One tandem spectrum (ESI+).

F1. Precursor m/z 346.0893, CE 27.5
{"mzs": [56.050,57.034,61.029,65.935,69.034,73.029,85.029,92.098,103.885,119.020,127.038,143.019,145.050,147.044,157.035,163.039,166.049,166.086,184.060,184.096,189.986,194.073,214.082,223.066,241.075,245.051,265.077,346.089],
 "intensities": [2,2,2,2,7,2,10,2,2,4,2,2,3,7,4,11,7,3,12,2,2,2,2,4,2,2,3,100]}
By mass alone: 145.050 C6H9O4+, 85.029 C4H5O2+, 69.034 C4H5O+, 56.050 C3H6N+.
